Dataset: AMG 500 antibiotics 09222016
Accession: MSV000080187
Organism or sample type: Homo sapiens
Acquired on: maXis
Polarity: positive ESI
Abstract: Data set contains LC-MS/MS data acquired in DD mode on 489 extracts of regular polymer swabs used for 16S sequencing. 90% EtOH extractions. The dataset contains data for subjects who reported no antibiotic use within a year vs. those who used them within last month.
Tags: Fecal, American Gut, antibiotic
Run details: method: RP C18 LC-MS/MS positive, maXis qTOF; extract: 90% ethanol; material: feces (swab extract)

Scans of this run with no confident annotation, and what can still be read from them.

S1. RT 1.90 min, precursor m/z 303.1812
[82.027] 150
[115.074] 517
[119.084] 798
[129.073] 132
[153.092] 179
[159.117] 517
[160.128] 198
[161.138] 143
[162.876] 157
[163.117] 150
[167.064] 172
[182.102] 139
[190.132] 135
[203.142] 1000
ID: Ion formula probably C15H27O6+. This scan alone may not settle the call. Some main peaks are unassigned, so the spectrum may be mixed.

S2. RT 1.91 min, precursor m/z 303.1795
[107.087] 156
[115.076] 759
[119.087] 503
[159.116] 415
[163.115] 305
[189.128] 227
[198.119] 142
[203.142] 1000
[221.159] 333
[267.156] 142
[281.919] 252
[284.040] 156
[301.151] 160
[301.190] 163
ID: Ion formula probably C15H27O6+. This scan alone may not settle the call.

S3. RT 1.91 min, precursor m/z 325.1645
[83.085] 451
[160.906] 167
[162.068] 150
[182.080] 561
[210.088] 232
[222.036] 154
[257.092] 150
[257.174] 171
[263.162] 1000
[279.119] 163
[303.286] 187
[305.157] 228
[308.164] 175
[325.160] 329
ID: Ion formula probably C15H26NaO6+. Another ion of the same compound would help confirm this.

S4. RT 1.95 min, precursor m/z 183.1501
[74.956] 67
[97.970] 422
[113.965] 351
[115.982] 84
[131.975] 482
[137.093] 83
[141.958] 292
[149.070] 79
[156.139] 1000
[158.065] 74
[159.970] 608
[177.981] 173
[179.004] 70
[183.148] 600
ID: Ion C10H19N2O+, likely [M+H]+ of C10H18N2O; structure open. Some main peaks are unassigned, so the spectrum may be mixed.

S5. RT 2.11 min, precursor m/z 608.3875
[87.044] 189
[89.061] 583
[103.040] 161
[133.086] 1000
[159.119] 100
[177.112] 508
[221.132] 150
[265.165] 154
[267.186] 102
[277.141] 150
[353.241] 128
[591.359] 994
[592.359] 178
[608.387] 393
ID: Likely HO-PEG13-OH, OCCOCCOCCOCCOCCOCCOCCOCCOCCOCCOCCOCCOCCO (C26H54O14, [M+NH4]+). Likely class: Organooxygen compounds.
Fragment ions: 608.387: C26H58NO14+ precursor; 592.359: C25H54NO14+ loss of CH4; 591.359: C26H55O14+ loss of NH3; 265.165: C12H25O6+ (*CCOCCOCCOCCOCCOCCO); 221.132: C17H17+; 177.112: C8H17O4+ (*CCOCCOCCOCCO); 133.086: C6H13O3+ (*CCOCCOCCO); 103.040: C4H7O3+; 89.061: C4H9O2+ (*CCOCCO); 87.044: C4H7O2+
Ranked candidates for C26H54O14 [M+NH4]+: HO-PEG13-OH, OCCOCCOCCOCCOCCOCCOCCOCCOCCOCCOCCOCCOCCO: 83%; none of these: 17%

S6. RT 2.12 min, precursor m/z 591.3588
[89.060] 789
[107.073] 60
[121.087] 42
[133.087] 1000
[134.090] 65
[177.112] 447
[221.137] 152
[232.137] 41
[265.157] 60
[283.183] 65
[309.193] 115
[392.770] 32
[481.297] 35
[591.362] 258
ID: Likely HO-PEG13-OH, OCCOCCOCCOCCOCCOCCOCCOCCOCCOCCOCCOCCOCCO (C26H54O14, [M+H]+). Likely class: Organooxygen compounds. This scan alone may not settle the call.
Fragment ions: 591.362: C26H55O14+ precursor; 309.193: C14H29O7+ (*CCOCCOCCOCCOCCOCCOCCO); 133.087: C6H13O3+ (*CCOCCOCCO); 121.087: C5H13O3+ (*COCCOCCO); 89.060: C4H9O2+ (*CCOCCO)
Ranked candidates for C26H54O14 [M+H]+: HO-PEG13-OH, OCCOCCOCCOCCOCCOCCOCCOCCOCCOCCOCCOCCOCCO: 78%; none of these: 22%

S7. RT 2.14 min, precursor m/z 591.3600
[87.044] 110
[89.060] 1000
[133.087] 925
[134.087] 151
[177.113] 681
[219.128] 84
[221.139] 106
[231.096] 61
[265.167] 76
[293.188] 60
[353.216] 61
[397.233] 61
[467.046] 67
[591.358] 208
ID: Likely HO-PEG13-OH, OCCOCCOCCOCCOCCOCCOCCOCCOCCOCCOCCOCCOCCO (C26H54O14, [M+H]+).
Fragment ions: 591.358: C26H55O14+ precursor; 353.216: C16H33O8+ (*CCOCCOCCOCCOCCOCCOCCOCCO); 221.139: C10H21O5+ (*CCOCCOCCOCCOCCO); 177.113: C8H17O4+ (*CCOCCOCCOCCO); 89.060: C4H9O2+ (*CCOCCO); 87.044: C4H7O2+
Ranked candidates for C26H54O14 [M+H]+: HO-PEG13-OH, OCCOCCOCCOCCOCCOCCOCCOCCOCCOCCOCCOCCOCCO: 88%; none of these: 12%

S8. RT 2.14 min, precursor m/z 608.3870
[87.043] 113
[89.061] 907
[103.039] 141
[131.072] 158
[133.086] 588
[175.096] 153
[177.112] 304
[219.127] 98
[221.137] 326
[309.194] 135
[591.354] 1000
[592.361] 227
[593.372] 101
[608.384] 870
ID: The ion is C26H58NO14+. Likely class: Organooxygen compounds.
Fragment ions: 608.384: C26H58NO14+ precursor; 309.194: C17H27NO4+•; 177.112: C8H17O4+; 175.096: C8H15O4+; 133.086: C6H13O3+; 103.039: C4H7O3+; 89.061: C4H9O2+

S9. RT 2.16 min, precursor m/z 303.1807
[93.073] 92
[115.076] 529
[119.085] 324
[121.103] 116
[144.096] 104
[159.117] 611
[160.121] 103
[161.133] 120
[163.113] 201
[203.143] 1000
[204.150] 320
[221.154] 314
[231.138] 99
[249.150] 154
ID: Ion C15H27O6+, likely [M+H]+ of C15H26O6; structure open. Likely class: Prenol lipids.
Fragment ions: 249.150: C15H21O3+ loss of 3 H2O; 231.138: C15H19O2+ loss of H8O4; 221.154: C14H21O2+ loss of CH6O4; 204.150: C14H20O+•; 203.143: C14H19O+; 163.113: C11H15O+; 161.133: C12H17+; 159.117: C12H15+; 119.085: C9H11+; 115.076: C6H11O2+

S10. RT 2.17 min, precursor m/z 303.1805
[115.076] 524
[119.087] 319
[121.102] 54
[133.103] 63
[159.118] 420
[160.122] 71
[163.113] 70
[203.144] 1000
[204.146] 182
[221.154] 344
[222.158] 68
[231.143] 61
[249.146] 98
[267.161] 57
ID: Ion C15H27O6+, likely [M+H]+ of C15H26O6; structure open. Likely class: Prenol lipids.
Fragment ions: 267.161: C15H23O4+ loss of 2 H2O; 221.154: C14H21O2+ loss of CH6O4; 203.144: C14H19O+; 163.113: C11H15O+; 159.118: C12H15+; 121.102: C9H13+; 115.076: C6H11O2+

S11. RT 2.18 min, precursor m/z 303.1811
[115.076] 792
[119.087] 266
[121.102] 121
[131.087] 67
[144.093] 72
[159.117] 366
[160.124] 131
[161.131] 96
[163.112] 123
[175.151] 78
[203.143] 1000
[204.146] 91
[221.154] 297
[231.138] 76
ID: Ion C15H27O6+, likely [M+H]+ of C15H26O6; structure open.
Fragment ions: 231.138: C15H19O2+ loss of H8O4; 221.154: C14H21O2+ loss of CH6O4; 203.143: C14H19O+; 163.112: C11H15O+; 159.117: C12H15+; 131.087: C10H11+; 121.102: C9H13+; 119.087: C9H11+; 115.076: C6H11O2+

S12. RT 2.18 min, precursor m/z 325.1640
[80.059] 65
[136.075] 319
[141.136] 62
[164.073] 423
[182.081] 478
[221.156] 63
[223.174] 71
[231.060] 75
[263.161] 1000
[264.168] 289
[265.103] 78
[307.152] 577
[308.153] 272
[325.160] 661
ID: Tentative formulas, best first: C11H26N4O5P+ (59% of fragment height). If right, neutral C11H25N4O5P, [M+H]+. Under C11H26N4O5P+: fragment formulas: 307.152 C11H24N4O4P+, 136.075 C8H10NO+. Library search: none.

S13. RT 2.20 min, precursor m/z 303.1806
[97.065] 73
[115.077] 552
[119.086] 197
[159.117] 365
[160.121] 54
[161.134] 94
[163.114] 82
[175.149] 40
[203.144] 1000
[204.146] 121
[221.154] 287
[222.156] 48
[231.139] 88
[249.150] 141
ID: Ion C15H27O6+, likely [M+H]+ of C15H26O6; structure open.
Fragment ions: 249.150: C15H21O3+ loss of 3 H2O; 231.139: C15H19O2+ loss of H8O4; 221.154: C14H21O2+ loss of CH6O4; 203.144: C14H19O+; 161.134: C12H17+; 159.117: C12H15+; 119.086: C9H11+; 115.077: C6H11O2+; 97.065: C6H9O+

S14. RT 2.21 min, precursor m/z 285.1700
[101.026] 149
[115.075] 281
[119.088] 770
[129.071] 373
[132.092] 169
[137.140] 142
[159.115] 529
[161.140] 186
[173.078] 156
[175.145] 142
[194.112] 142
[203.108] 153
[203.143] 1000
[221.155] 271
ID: Ion C15H25O5+, likely [M+H]+ of C15H24O5; structure open. Some main peaks are unassigned, so the spectrum may be mixed.

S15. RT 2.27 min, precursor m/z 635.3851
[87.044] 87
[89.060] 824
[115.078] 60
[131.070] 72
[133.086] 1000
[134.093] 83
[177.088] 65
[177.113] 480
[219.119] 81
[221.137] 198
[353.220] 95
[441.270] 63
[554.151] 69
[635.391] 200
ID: Tentatively HO-PEG14-OH, OCCOCCOCCOCCOCCOCCOCCOCCOCCOCCOCCOCCOCCOCCO (C28H58O15, [M+H]+). Likely class: Organooxygen compounds.
Fragment ions: 635.391: C28H59O15+ precursor; 441.270: C20H41O10+; 353.220: C16H33O8+; 177.113: C8H17O4+; 133.086: C6H13O3+; 131.070: C6H11O3+; 89.060: C4H9O2+; 87.044: C4H7O2+
Ranked candidates for C28H58O15 [M+H]+: HO-PEG14-OH, OCCOCCOCCOCCOCCOCCOCCOCCOCCOCCOCCOCCOCCOCCO: 65%; none of these: 35%

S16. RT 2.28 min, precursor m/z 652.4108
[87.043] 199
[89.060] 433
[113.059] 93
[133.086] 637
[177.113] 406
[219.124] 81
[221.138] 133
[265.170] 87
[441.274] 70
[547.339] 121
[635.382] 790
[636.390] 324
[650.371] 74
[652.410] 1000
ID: The ion is C28H62NO15+.
Fragment ions: 652.410: C28H62NO15+ precursor; 547.339: C27H49NO10+•; 221.138: C10H21O5+; 219.124: C10H19O5+; 177.113: C8H17O4+; 133.086: C6H13O3+; 113.059: C6H9O2+; 89.060: C4H9O2+

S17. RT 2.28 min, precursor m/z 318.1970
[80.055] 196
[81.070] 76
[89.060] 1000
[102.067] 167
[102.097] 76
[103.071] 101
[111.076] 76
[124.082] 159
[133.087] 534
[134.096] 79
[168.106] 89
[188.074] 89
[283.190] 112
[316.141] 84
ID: By mass alone: 134.096 C9H12N+, 89.060 C4H9O2+, 81.070 C6H9+. Possible markers: 89.060 (polyethylene glycol unit). No confident formula. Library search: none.

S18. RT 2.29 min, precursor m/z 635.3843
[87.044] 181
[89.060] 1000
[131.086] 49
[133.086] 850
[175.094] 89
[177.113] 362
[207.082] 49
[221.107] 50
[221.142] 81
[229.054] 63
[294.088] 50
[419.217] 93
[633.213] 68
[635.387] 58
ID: Likely HO-PEG14-OH, OCCOCCOCCOCCOCCOCCOCCOCCOCCOCCOCCOCCOCCOCCO (C28H58O15, [M+H]+). Likely class: Organooxygen compounds. This scan alone may not settle the call.
Fragment ions: 635.387: C28H59O15+ precursor; 177.113: C8H17O4+ (*CCOCCOCCOCCO); 133.086: C6H13O3+ (*CCOCCOCCO); 131.086: C10H11+; 89.060: C4H9O2+ (*CCOCCO); 87.044: C4H7O2+
Ranked candidates for C28H58O15 [M+H]+: HO-PEG14-OH, OCCOCCOCCOCCOCCOCCOCCOCCOCCOCCOCCOCCOCCOCCO: 76%; none of these: 24%

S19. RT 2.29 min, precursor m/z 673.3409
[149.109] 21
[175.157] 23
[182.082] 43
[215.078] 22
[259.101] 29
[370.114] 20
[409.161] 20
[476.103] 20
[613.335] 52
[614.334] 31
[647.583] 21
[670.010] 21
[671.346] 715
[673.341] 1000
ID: The ion is C28H58KO15+. Another ion of the same compound would help confirm this.

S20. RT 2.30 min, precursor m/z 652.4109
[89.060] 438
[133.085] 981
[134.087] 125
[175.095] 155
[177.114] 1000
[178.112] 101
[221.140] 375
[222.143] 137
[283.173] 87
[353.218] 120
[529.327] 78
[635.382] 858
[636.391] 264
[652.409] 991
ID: Likely HO-PEG14-OH, OCCOCCOCCOCCOCCOCCOCCOCCOCCOCCOCCOCCOCCOCCO (C28H58O15, [M+NH4]+). Likely class: Organooxygen compounds.
Fragment ions: 652.409: C28H62NO15+ precursor; 353.218: C16H33O8+ (*CCOCCOCCOCCOCCOCCOCCOCCO); 221.140: C10H21O5+ (*CCOCCOCCOCCOCCO); 177.114: C8H17O4+ (*CCOCCOCCOCCO); 133.085: C6H13O3+ (*CCOCCOCCO); 89.060: C4H9O2+ (*CCOCCO)
Ranked candidates for C28H58O15 [M+NH4]+: HO-PEG14-OH, OCCOCCOCCOCCOCCOCCOCCOCCOCCOCCOCCOCCOCCOCCO: 83%; none of these: 17%

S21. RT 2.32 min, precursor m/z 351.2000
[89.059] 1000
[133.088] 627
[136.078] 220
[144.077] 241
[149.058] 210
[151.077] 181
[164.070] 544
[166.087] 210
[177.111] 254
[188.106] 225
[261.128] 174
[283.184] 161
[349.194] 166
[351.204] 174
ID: Ion formula probably C16H31O8+. This scan alone may not settle the call. Some main peaks are unassigned, so the spectrum may be mixed.

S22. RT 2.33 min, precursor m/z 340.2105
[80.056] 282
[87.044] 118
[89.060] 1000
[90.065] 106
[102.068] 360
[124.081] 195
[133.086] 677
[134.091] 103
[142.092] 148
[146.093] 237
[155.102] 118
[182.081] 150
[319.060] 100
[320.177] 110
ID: By mass alone: 89.060 C4H9O2+, 87.044 C4H7O2+. Possible markers: 89.060 (polyethylene glycol unit). No confident formula. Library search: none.

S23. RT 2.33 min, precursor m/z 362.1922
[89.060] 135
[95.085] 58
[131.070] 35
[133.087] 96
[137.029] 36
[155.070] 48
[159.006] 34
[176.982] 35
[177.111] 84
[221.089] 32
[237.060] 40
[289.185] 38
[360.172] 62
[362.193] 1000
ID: By mass alone: 133.087 C6H13O3+, 89.060 C4H9O2+. Possible markers: 133.087 (polyethylene glycol unit), 89.060 (polyethylene glycol unit). No confident formula. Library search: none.

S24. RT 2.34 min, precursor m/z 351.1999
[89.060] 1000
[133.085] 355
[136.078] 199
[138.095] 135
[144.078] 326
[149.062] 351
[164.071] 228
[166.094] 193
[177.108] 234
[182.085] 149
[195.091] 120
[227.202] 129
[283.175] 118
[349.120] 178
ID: Ion formula probably C16H31O8+. This scan alone may not settle the call.

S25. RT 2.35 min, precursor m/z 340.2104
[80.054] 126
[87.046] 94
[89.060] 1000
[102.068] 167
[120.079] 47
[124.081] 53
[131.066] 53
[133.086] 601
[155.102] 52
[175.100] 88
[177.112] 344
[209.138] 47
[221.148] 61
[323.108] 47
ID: By mass alone: 89.060 C4H9O2+. Possible markers: 89.060 (polyethylene glycol unit). Tentative formulas, best first: C18H30NO5+ (53% of fragment height). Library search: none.

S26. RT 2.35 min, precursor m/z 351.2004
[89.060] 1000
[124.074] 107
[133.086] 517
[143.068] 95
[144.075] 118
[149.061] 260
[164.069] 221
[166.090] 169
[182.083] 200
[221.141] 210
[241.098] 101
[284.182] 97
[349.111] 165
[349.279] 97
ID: Ion formula probably C16H31O8+. This scan alone may not settle the call.
Fragment ions: 133.086: C6H13O3+; 89.060: C4H9O2+

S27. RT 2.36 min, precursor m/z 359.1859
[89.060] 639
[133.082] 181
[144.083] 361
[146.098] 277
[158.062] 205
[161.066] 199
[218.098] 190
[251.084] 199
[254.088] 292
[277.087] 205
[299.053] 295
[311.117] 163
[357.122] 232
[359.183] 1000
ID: By mass alone: 146.098 C10H12N+, 89.060 C4H9O2+. Possible markers: 89.060 (polyethylene glycol unit). No confident formula. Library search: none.

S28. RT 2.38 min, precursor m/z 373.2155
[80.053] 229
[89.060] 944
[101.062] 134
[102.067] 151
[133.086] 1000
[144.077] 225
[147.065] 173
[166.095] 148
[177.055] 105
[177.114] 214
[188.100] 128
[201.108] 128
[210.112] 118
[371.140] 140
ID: By mass alone: 144.077 C5H10N3O2+, 89.060 C4H9O2+. Possible markers: 89.060 (polyethylene glycol unit). No confident formula. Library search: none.

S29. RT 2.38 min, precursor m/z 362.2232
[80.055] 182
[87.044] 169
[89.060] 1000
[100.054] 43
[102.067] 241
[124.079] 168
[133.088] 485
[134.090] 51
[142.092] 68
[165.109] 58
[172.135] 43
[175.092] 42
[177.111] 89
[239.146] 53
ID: By mass alone: 89.060 C4H9O2+, 87.044 C4H7O2+. Possible markers: 89.060 (polyethylene glycol unit). No confident formula. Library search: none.
